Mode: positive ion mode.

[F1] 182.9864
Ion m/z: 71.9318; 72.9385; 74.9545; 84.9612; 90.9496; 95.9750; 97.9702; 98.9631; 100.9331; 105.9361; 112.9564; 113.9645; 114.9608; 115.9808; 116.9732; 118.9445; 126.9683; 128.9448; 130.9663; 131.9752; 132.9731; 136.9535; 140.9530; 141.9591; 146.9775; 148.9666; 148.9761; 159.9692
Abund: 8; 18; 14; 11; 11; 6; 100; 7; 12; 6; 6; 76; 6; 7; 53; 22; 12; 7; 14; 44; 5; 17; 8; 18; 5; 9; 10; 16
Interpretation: Likely inorganic or metal-containing ion. Confidence 0.80. It comes off at 723 s.

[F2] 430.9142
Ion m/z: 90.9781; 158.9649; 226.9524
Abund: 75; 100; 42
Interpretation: Likely inorganic or metal-containing ion. Confidence 0.80. It comes off at 716 s.

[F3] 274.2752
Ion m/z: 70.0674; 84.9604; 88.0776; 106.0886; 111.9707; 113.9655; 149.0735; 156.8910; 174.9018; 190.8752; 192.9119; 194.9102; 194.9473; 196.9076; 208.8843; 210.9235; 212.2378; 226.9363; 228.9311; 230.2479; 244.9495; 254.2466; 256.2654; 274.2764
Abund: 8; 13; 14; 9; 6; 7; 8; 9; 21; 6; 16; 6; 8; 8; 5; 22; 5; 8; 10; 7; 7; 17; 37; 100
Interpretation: The ion is C16H36NO2+. It comes off at 719 s.

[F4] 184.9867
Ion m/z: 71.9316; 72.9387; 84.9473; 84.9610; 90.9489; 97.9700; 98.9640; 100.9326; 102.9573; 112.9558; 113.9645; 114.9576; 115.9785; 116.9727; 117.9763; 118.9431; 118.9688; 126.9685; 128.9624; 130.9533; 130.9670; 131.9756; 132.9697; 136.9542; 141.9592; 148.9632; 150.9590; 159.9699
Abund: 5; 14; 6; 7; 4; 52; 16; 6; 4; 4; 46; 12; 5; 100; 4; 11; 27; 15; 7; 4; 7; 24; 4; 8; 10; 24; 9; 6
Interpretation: Likely inorganic or metal-containing ion. Confidence 0.80. It comes off at 721 s.

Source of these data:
Instrument: maXis
Study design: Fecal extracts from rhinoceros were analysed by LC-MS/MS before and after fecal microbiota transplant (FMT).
This injection: method: maXis C18 UHPLC positive; run type: blank
Data set: SD Zoo - Rhino FMT - Maxis
Tags: Rhino, fecal
Accession: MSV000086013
